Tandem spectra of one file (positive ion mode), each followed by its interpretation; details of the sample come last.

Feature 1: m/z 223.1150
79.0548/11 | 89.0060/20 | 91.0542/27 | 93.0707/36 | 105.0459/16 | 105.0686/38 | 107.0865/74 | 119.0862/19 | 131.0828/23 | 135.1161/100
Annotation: By mass alone: 91.0542 C7H7+. Formula: undetermined. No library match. RT 322 s.

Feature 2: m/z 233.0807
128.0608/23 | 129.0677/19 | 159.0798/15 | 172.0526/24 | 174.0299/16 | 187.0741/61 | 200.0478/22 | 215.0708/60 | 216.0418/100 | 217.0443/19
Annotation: Best ion formula, uncertain: C13H13O4+. The call may need more than this one scan. RT 321 s.

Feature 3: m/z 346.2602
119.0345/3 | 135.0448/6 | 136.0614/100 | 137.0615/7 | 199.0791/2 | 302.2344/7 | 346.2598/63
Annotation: By mass alone: 136.0614 C5H6N5+. Tentative formulas, best first: C19H32N5O+ (score 0.41, explains 54%). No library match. RT 383 s.

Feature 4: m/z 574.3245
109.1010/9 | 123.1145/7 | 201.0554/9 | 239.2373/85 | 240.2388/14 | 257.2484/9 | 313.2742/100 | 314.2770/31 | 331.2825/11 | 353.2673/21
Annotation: A weak lead: SQMG 16:0, C25H48O11S, [M+NH4]+. Confidence 0.52. RT 412 s.
Peak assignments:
313.2742 C19H37O3+
239.2373 C16H31O+
109.1010 C8H13+

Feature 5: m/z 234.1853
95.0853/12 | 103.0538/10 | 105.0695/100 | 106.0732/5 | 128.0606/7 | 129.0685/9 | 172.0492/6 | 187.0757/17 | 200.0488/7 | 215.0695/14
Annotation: Best ion formula, uncertain: C15H24NO+. The call may need more than this one scan. Confidence 0.84. RT 370 s.
Peak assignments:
105.0695 C8H9+
103.0538 C8H7+
95.0853 C7H11+

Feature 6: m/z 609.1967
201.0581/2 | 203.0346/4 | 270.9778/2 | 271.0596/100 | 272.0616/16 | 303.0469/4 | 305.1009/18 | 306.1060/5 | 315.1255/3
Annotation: Best ion formula, uncertain: C32H33O12+. Confidence 0.50. RT 274 s.
Peak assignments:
305.1009 C16H17O6+
271.0596 C15H11O5+

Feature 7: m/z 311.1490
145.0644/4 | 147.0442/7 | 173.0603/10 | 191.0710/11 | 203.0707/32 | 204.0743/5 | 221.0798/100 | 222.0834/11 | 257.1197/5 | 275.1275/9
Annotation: Tentative formulas, best first: C16H23O6+ (score 0.78, explains 36%). The first would be C16H22O6 as [M+H]+. Under C16H23O6+: fragments: 275.1275 C16H19O4+, 221.0798 C12H13O4+, 191.0710 C11H11O3+, 147.0442 C9H7O2+. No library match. RT 292 s.

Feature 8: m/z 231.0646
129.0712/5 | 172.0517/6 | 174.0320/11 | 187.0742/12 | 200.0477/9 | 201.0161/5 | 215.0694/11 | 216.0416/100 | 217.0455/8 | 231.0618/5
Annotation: Ion formula C13H11O4+; adduct and structure open. A better scan would help confirm this. Confidence 0.93. RT 319 s.
Possible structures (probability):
O=C1OCC2C1Cc1cc3c(cc1C2O)OCO3 as [M+H-H2O]+ 0.22
O=C1OCC2Cc3cc4c(cc3C=C12)OCO4 as [M+H]+ (in silico) 0.06
none of these 0.72
Peak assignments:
216.0416 C12H8O4+•
187.0742 C12H11O2+ loss of CO2

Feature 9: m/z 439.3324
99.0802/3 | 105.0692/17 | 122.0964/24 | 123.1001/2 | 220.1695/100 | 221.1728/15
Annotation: Possibly a dimer of the ion at 220.1695. By mass alone: 122.0964 C8H12N+, 105.0692 C8H9+. Tentative formulas, best first: C28H43N2O2+ (score 0.47, explains 75%). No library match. RT 348 s.

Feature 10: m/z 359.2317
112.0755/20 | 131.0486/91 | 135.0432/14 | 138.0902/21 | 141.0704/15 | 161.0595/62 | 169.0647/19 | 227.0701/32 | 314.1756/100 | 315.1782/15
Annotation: By mass alone: 131.0486 C9H7O+, 112.0755 C6H10NO+. Tentative formulas, best first: C21H31N2O3+ (score 0.11, explains 49%). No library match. RT 390 s.

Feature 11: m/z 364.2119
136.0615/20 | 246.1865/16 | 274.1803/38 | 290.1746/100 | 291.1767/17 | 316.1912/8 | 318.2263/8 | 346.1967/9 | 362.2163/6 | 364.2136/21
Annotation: Best ion formula, uncertain: C20H30NO5+. Confidence 0.50. RT 314 s.
Peak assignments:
364.2136 C20H30NO5+ precursor
316.1912 C19H26NO3+ loss of CH4O2
290.1746 C17H24NO3+ loss of C3H6O2
274.1803 C17H24NO2+ loss of C3H6O3

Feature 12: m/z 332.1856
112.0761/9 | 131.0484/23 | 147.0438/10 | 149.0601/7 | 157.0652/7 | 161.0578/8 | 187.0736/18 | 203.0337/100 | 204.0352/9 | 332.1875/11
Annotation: Best ion formula, uncertain: C19H26NO4+. Confidence 0.88. RT 351 s.
Peak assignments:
332.1875 C19H26NO4+ precursor
203.0337 C11H7O4+
157.0652 C11H9O+
149.0601 C9H9O2+
147.0438 C9H7O2+
131.0484 C9H7O+
112.0761 C6H10NO+

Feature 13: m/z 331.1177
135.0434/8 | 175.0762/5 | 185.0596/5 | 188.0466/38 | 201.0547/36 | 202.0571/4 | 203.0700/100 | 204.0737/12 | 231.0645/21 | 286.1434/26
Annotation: Ion C18H19O6+, likely [M+H]+ of C18H18O6; structure open. Confidence 0.90. RT 367 s.
Peak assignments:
231.0645 C13H11O4+
203.0700 C12H11O3+
201.0547 C12H9O3+
188.0466 C11H8O3+•
185.0596 C12H9O2+
135.0434 C8H7O2+

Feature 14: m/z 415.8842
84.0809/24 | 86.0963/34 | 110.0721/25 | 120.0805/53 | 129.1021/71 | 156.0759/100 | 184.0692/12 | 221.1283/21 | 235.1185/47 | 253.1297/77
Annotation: By mass alone: 129.1021 C6H13N2O+, 120.0805 C8H10N+, 86.0963 C5H12N+, 84.0809 C5H10N+. Formula: undetermined. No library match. RT 212 s.

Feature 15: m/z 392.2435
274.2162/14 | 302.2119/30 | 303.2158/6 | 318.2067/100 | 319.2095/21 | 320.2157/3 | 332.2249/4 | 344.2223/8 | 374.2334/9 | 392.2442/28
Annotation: Ion C22H34NO5+, likely [M+H]+ of C22H33NO5; structure open. Confidence 0.79. RT 352 s.
Possible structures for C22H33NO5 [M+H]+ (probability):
CCC1C2OC(=O)C(C)(O)C2C23CCC(C4CC(C)C(=O)O4)N2CCCCC13 0.22
CCC1C(O)C2C(C)C(=O)OC3C2C2C1CCCCN2C3C1CC(C)C(=O)O1 0.10
CCC1C(O)C2C(C)C(=O)OC23CC(C2CC(C)C(=O)O2)N2CCCCC1C23 0.05
CCC1C2C(CCCN3C(C4CC(C)C(=O)O4)CCC23)OC12CC(C)C(=O)O2 0.03
none of these 0.60
Peak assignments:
392.2442 C22H34NO5+ precursor
344.2223 C21H30NO3+ loss of CH4O2
318.2067 C19H28NO3+ loss of C3H6O2
302.2119 C19H28NO2+ loss of C3H6O3
274.2162 C18H28NO+

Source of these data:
Source given for the study: food metagenome
Acquired on: maXis
Run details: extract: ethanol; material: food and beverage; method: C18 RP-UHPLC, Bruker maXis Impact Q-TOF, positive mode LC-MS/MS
Dataset: Global Foodomics dataset 3500
MassIVE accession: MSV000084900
